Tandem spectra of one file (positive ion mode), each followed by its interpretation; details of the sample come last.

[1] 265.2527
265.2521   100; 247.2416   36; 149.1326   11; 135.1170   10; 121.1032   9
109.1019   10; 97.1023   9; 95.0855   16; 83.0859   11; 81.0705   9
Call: The ion is C18H33O+. Likely class: Fatty Acyls. (p = 1.00). Retention time: 6.3 min.
Fragment ions: 265.2521 C18H33O+ precursor; 149.1326 C11H17+; 135.1170 C10H15+; 109.1019 C8H13+; 97.1023 C7H13+; 95.0855 C7H11+; 83.0859 C6H11+; 81.0705 C6H9+

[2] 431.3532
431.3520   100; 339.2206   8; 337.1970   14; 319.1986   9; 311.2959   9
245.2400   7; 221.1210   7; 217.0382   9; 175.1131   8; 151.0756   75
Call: Best ion formula, uncertain: C28H47O3+. This scan alone may not settle the call. (p = 0.87). Retention time: 6.6 min.
Fragment ions: 431.3520 C28H47O3+ precursor; 311.2959 C20H39O2+; 175.1131 C12H15O+; 151.0756 C9H11O2+

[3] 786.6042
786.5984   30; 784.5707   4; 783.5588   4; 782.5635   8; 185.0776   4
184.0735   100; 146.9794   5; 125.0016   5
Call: Best ion formula, uncertain: C44H85NO8P+. Likely class: Glycerophospholipids. This scan alone may not settle the call. (p = 0.80). Retention time: 6.4 min.
Fragment ions: 786.5984 C44H85NO8P+ precursor; 184.0735 C5H15NO4P+

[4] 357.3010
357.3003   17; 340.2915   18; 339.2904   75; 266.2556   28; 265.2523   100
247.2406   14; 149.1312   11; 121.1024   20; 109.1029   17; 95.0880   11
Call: The ion is C21H41O4+. This scan alone may not settle the call. Retention time: 7.1 min.

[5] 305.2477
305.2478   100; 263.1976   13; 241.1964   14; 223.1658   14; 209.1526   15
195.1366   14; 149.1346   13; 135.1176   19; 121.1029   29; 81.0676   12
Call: The ion is C20H33O2+. Retention time: 7.0 min.

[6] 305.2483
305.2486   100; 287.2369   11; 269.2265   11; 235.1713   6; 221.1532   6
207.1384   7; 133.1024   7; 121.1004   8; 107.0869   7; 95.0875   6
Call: The ion is C20H33O2+. Retention time: 7.1 min.

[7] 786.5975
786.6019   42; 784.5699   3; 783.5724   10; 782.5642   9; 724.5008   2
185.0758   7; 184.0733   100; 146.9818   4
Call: Best ion formula, uncertain: C44H85NO8P+. Likely class: Glycerophospholipids. This scan alone may not settle the call. (p = 0.80). Retention time: 6.7 min.
Fragment ions: 786.6019 C44H85NO8P+ precursor; 184.0733 C5H15NO4P+

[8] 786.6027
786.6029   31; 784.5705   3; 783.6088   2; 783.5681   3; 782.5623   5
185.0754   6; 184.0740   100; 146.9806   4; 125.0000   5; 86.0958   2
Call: Best ion formula, uncertain: C44H85NO8P+. Likely class: Glycerophospholipids. This scan alone may not settle the call. (p = 0.79). Retention time: 6.4 min.
Fragment ions: 786.6029 C44H85NO8P+ precursor; 184.0740 C5H15NO4P+; 125.0000 C2H6O4P+

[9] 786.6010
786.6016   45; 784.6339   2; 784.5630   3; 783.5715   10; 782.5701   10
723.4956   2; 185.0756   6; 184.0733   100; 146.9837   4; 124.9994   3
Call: Best ion formula, uncertain: C44H85NO8P+. Likely class: Glycerophospholipids. This scan alone may not settle the call. (p = 0.84). Retention time: 6.6 min.
Fragment ions: 786.6016 C44H85NO8P+ precursor; 184.0733 C5H15NO4P+

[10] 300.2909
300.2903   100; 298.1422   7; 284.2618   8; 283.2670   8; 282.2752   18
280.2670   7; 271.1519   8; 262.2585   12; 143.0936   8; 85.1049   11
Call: The ion is C18H38NO2+. This scan alone may not settle the call. Retention time: 6.6 min.

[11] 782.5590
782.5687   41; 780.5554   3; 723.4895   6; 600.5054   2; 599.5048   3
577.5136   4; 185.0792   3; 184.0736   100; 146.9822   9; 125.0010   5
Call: A weak lead: PC 36:5, C44H78NO8P, [M+H]+. What was isolated is the M+2 isotope of that ion. (p = 0.67). Retention time: 6.6 min.

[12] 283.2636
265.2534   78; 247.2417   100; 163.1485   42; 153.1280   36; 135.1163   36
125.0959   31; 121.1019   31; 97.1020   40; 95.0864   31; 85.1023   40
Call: The ion is C18H35O2+. (p = 1.00). Retention time: 6.3 min.
Fragment ions: 265.2534 C18H33O+; 153.1280 C10H17O+; 125.0959 C8H13O+; 121.1019 C9H13+; 97.1020 C7H13+; 95.0864 C7H11+; 85.1023 C6H13+

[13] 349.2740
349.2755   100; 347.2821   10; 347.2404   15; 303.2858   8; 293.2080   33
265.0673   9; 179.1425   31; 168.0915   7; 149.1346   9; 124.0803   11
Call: The ion is C22H37O3+. This scan alone may not settle the call. Retention time: 6.4 min.

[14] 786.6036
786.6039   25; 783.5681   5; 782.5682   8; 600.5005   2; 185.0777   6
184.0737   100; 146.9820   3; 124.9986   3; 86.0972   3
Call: Best ion formula, uncertain: C44H85NO8P+. This scan alone may not settle the call. (p = 0.80). Retention time: 6.7 min.
Fragment ions: 786.6039 C44H85NO8P+ precursor; 184.0737 C5H15NO4P+

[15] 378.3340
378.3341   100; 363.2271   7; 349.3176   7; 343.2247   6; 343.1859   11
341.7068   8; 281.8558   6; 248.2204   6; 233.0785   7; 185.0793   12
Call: The ion is C22H45NNaO2+. This ion alone may not settle the call. Retention time: 7.0 min.

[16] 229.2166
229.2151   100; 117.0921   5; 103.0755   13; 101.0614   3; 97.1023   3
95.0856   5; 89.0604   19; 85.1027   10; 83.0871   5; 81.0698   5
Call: By mass alone: 117.0921 C6H13O2+, 97.1023 C7H13+, 89.0604 C4H9O2+. Often a marker: 89.0604 (polyethylene glycol unit); isomers are possible. Retention time: 6.8 min.

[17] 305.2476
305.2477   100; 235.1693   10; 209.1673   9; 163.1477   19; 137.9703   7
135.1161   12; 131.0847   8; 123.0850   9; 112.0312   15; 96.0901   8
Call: Best ion formula, uncertain: C20H33O2+. Retention time: 7.0 min.

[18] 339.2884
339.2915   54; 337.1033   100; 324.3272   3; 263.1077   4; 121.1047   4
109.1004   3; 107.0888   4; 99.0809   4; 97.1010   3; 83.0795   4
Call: The ion is C21H39O3+. This scan alone may not settle the call. Some main peaks are unassigned, so the spectrum may be mixed. Retention time: 7.1 min.

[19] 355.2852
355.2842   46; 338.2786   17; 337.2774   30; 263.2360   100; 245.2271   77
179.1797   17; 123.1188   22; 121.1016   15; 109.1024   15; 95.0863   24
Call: The ion is C21H39O4+. This scan alone may not settle the call. Retention time: 6.7 min.

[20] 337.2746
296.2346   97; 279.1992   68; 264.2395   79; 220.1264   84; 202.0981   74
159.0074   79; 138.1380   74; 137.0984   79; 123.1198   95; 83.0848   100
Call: The ion is C21H37O3+. This scan alone may not settle the call. Retention time: 6.7 min.

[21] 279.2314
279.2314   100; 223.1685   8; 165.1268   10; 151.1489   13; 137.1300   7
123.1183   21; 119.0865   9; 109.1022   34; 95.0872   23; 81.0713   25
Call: The ion is C18H31O2+. This scan alone may not settle the call. Retention time: 6.8 min.

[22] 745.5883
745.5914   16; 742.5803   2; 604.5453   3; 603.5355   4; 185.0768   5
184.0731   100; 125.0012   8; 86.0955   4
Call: C41H82N2O7P+; most likely C41H81N2O7P as [M+H]+. No structure assigned. This scan alone may not settle the call. (p = 0.72). Retention time: 6.4 min.
Fragment ions: 745.5914 C41H82N2O7P+ precursor; 184.0731 C5H15NO4P+; 125.0012 C2H6O4P+

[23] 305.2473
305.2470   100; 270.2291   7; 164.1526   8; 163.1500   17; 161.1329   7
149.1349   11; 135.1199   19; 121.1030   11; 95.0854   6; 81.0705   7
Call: The ion is C20H33O2+. Retention time: 7.0 min.

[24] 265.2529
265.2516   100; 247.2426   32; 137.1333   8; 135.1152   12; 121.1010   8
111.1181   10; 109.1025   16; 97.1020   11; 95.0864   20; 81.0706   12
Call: Mass differences fit H2O to 247.2426. By mass alone: 137.1333 C10H17+, 121.1010 C9H13+, 97.1020 C7H13+, 95.0864 C7H11+, 81.0706 C6H9+. Retention time: 6.3 min.

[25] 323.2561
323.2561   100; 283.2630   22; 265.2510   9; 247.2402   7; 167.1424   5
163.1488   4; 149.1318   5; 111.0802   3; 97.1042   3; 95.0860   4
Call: Best ion formula, uncertain: C18H36NaO3+. Retention time: 6.3 min.

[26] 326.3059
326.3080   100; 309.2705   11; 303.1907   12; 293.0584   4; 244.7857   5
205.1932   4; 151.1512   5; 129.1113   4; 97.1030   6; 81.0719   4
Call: Best ion formula, uncertain: C20H40NO2+. Retention time: 6.8 min.

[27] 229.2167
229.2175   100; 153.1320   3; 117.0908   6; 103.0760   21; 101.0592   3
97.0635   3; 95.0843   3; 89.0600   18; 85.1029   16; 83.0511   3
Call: C14H29O2+; most likely C14H28O2 as [M+H]+. No structure assigned. Likely class: Fatty Acyls. This scan alone may not settle the call. (p = 0.93). Retention time: 6.8 min.
Fragment ions: 229.2175 C14H29O2+ precursor; 117.0908 C6H13O2+; 103.0760 C5H11O2+; 101.0592 C5H9O2+

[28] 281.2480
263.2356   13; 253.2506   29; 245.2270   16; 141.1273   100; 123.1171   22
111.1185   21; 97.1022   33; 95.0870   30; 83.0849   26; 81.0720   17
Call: The ion is C18H33O2+. This scan alone may not settle the call. (p = 0.97). Retention time: 6.5 min.
Fragment ions: 245.2270 C18H29+; 141.1273 C9H17O+; 123.1171 C9H15+; 97.1022 C7H13+; 83.0849 C6H11+

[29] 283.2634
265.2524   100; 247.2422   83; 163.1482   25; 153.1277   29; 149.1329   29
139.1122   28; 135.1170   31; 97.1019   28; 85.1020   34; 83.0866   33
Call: The ion is C18H35O2+. (p = 1.00). Retention time: 6.3 min.
Fragment ions: 247.2422 C18H31+; 153.1277 C10H17O+; 149.1329 C11H17+; 139.1122 C9H15O+; 135.1170 C10H15+; 97.1019 C7H13+; 85.1020 C6H13+; 83.0866 C6H11+

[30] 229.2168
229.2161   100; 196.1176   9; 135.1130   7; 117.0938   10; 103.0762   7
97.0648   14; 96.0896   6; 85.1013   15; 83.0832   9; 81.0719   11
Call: Best ion formula, uncertain: C14H29O2+. Retention time: 6.8 min.

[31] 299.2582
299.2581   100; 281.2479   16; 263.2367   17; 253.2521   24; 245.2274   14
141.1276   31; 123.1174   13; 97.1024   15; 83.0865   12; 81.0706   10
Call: C18H35O3+; most likely C18H34O3 as [M+H]+. No structure assigned. Likely class: Fatty Acyls. (p = 0.89). Retention time: 6.5 min.
Ranked candidates for C18H34O3 [M+H]+: 10-Oxooctadecanoic acid, CCCCCCCCC(=O)CCCCCCCCC(=O)O 0.26; FA 18:1+1O, CCCCCCCCC1OC1CCCCCCCC(=O)O 0.05; something else 0.69
Fragment ions: 299.2581 C18H35O3+ precursor; 281.2479 C18H33O2+; 245.2274 C18H29+; 141.1276 C9H17O+; 123.1174 C9H15+; 97.1024 C7H13+; 83.0865 C6H11+; 81.0706 C6H9+

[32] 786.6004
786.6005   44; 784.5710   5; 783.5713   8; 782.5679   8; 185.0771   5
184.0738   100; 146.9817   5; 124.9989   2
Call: Best ion formula, uncertain: C44H85NO8P+. Likely class: Glycerophospholipids. This scan alone may not settle the call. (p = 0.85). Retention time: 6.6 min.
Fragment ions: 786.6005 C44H85NO8P+ precursor; 184.0738 C5H15NO4P+

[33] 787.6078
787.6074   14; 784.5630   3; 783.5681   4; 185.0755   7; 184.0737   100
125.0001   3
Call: Best ion formula, uncertain: C44H85NO8P+. Likely class: Glycerophospholipids. What was isolated is the M+1 isotope of that ion. (p = 0.87). Retention time: 6.5 min.

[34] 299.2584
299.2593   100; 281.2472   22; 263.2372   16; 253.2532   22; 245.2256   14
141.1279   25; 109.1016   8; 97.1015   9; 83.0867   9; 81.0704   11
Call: C18H35O3+; most likely C18H34O3 as [M+H]+. No structure assigned. (p = 0.88). Retention time: 6.5 min.
Ranked candidates for C18H34O3 [M+H]+: 10-Oxooctadecanoic acid, CCCCCCCCC(=O)CCCCCCCCC(=O)O 0.26; FA 18:1+1O, CCCCCCCCC1OC1CCCCCCCC(=O)O 0.05; something else 0.69
Fragment ions: 299.2593 C18H35O3+ precursor; 263.2372 C18H31O+; 253.2532 C17H33O+; 141.1279 C9H17O+; 109.1016 C8H13+; 97.1015 C7H13+; 83.0867 C6H11+; 81.0704 C6H9+

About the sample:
Sample origin: Homo sapiens
Acquired on: impact
Study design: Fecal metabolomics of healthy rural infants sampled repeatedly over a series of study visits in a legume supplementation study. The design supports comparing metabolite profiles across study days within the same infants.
Material: feces
Method: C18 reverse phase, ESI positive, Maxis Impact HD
Time: day 6
Clinical group: healthy
Extract: ethanol-water (9:1)
Title: Malawi Legume Study
Keywords: Stool, metabolomics
